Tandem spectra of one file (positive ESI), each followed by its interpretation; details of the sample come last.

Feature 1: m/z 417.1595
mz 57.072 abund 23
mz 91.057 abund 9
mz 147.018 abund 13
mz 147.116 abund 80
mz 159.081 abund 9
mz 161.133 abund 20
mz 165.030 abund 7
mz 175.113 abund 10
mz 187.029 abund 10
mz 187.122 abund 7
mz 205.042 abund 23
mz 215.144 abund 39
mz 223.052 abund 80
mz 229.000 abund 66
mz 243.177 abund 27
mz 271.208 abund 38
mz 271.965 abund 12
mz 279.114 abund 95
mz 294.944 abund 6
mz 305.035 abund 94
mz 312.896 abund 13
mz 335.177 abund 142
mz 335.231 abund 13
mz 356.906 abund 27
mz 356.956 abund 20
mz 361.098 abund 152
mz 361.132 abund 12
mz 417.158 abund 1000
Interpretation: [M+H]+ of C19H30O6P2, probably CC(C)(C)c1ccc(OP2OCC3(COP(O)OC3)CO2)c(C(C)(C)C)c1. RT = 282 s.
Structure candidates for C19H30O6P2 [M+H]+, most likely first: CC(C)(C)c1ccc(OP2OCC3(COP(O)OC3)CO2)c(C(C)(C)C)c1 (0.71); something else (0.29)
Peaks: 147.116 C11H15+; 159.081 C11H11O+; 161.133 C12H17+; 175.113 C12H15O+; 187.029 C4H13O4P2+; 215.144 C15H19O+; 223.052 C11H12O3P+; 243.177 C17H23O+; 305.035 C11H15O6P2+; 335.177 C19H28O3P+ loss of H3O3P; 361.098 C15H23O6P2+ loss of C4H8; 361.132 C16H27O5P2+ loss of C3H4O; 417.158 precursor

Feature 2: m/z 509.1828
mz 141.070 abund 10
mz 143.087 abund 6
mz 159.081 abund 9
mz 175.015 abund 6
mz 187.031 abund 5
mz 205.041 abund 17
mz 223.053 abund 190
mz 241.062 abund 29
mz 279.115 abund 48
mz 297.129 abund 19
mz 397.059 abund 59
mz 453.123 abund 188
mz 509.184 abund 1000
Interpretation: Reads as metal adduct ion. RT = 288 s

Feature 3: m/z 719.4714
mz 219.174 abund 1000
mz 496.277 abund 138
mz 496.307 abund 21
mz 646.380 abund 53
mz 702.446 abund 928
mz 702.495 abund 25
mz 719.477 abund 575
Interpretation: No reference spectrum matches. Candidate ion formulas, none certain: C36H67N2O12+ 0.13; C40H64N4NaO6+ 0.09. Mass differences fit NH3 to 702.446. RT = 318 s

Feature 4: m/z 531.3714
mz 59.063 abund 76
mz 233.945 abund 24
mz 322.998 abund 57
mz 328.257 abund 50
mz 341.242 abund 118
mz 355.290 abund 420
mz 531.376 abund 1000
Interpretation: Tentative composition C31H52N2O3P+. Another ion of the same compound would help confirm this. RT = 283 s

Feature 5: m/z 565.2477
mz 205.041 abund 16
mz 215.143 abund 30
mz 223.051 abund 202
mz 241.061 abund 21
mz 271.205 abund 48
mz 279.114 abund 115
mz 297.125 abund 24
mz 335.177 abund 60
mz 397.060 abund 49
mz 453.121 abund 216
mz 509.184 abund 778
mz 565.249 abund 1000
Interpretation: Tentative composition C29H43O7P2+. RT = 285 s.
Peaks: 271.205 C19H27O+; 397.060 C17H19O7P2+; 453.121 C21H27O7P2+; 509.184 C25H35O7P2+ loss of C4H8; 565.249 precursor

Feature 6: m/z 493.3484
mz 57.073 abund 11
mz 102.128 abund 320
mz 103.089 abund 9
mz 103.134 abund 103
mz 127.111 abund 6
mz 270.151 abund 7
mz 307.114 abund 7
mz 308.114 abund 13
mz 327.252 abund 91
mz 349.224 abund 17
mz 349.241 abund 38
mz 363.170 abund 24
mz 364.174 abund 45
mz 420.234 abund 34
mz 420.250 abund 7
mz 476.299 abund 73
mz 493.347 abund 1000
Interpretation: The ion is C27H50NaO6+. This scan alone may not settle the call. RT = 308 s

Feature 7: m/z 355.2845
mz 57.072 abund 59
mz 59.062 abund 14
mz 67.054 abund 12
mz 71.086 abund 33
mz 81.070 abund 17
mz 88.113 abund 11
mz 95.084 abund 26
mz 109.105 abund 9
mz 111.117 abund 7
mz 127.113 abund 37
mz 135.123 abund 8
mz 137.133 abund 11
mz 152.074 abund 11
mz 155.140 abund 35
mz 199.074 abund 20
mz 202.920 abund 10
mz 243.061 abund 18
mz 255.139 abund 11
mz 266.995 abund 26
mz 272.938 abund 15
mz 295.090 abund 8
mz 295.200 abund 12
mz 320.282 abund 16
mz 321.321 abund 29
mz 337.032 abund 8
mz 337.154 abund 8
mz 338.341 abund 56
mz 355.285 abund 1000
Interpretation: Tentative composition C21H39O4+. This scan alone may not settle the call. RT = 315 s

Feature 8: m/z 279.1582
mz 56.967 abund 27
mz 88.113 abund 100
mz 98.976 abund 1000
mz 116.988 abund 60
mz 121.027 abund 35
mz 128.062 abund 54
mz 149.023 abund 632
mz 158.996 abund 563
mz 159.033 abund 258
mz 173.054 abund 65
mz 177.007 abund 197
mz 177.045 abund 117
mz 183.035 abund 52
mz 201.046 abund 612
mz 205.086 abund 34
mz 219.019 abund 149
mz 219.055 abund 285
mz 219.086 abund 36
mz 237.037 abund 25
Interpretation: Probably not a sample metabolite as such: calcium adduct ion, CaC10H27N2O4+. RT = 323 s

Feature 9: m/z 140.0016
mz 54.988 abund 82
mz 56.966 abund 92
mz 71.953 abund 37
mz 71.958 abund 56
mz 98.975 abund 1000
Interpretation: Reads as inorganic or metal-containing ion. RT = 311 s

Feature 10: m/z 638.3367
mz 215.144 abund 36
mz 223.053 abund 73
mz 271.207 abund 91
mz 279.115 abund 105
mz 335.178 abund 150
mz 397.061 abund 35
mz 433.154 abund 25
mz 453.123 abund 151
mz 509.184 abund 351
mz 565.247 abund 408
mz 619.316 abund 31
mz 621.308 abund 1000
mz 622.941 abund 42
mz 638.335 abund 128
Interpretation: Tentative composition C33H54NO7P2+. RT = 290 s.
Structure candidates for C33H50O7P2 [M+NH4]+, most likely first: CC(C)(C)c1ccc(OP2OCC3(CO2)COP(=O)(Oc2ccc(C(C)(C)C)cc2C(C)(C)C)OC3)c(C(C)(C)C)c1 (0.30); something else (0.70)
Peaks: 271.207 C19H27O+; 453.123 C21H27O7P2+; 509.184 C25H35O7P2+; 565.247 C29H43O7P2+ loss of C4H11N; 621.308 C33H51O7P2+ loss of NH3; 638.335 precursor

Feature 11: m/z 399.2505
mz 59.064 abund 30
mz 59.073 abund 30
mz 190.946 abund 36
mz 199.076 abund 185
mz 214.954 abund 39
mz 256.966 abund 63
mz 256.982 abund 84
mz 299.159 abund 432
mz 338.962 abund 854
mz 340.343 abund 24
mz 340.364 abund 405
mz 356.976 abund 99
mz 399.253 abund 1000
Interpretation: Tentative composition C18H40O7P+. This scan alone may not settle the call. RT = 322 s

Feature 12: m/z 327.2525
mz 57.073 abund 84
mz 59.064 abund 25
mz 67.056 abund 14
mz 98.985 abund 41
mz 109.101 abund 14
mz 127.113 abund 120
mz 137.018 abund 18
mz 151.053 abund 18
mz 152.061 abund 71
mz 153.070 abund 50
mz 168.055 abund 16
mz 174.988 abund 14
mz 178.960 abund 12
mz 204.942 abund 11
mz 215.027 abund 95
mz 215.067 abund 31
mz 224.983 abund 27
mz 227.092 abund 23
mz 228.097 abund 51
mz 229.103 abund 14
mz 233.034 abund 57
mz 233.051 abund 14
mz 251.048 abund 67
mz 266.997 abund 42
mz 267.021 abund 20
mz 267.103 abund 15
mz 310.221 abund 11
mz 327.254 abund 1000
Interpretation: Tentative composition C19H35O4+. This scan alone may not settle the call. RT = 316 s

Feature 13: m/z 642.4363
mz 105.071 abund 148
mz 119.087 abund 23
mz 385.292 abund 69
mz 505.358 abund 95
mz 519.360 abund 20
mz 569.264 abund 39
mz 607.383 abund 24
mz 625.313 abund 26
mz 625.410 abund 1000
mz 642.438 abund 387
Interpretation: Tentative composition C38H60NO7+. RT = 302 s.
Structure candidates for C38H56O7 [M+NH4]+, most likely first: CCCCCCCCCCCCCCCC(=O)OCC(O)C1OC(c2ccc(C)cc2)OC2COC(c3ccc(C)cc3)OC21 (in silico) (0.10); something else (0.90)
Peaks: 105.071 C8H9+; 385.292 C22H41O5+; 625.410 C38H57O7+ loss of NH3; 642.438 precursor

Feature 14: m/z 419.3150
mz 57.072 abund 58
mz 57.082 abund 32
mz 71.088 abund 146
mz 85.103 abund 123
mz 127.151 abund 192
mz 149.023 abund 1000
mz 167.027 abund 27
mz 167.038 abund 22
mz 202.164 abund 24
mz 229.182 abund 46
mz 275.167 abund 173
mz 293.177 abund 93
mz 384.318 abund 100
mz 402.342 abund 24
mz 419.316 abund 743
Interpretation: Ion C26H43O4+, likely [M+H]+ of C26H42O4; structure open. Likely class: Benzene and substituted derivatives. This scan alone may not settle the call. RT = 296 s.
Peaks: 149.023 C8H5O3+; 229.182 C13H25O3+; 275.167 C17H23O3+; 293.177 C17H25O4+; 419.316 precursor

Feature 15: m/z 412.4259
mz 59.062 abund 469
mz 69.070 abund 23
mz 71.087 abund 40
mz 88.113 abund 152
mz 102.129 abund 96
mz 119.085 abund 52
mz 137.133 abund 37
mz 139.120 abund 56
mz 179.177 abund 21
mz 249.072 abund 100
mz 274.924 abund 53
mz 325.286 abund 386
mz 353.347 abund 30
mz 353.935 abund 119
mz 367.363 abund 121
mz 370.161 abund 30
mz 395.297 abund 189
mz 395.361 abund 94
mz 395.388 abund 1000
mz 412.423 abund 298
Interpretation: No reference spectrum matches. No confident formula. Fragments with one fitting formula: 102.129 C6H16N+, 88.113 C5H14N+. RT = 307 s

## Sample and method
Species: Homo sapiens
Study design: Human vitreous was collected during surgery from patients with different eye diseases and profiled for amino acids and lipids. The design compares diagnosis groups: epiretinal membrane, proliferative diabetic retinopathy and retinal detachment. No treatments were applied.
Sample: material: vitreous body; clinical group: epiretinal membrane; method: positive mode
Data set: Metabolomics Workbench ST000699 - GNPS - Human vitreous amino acid & lipid analysis
MassIVE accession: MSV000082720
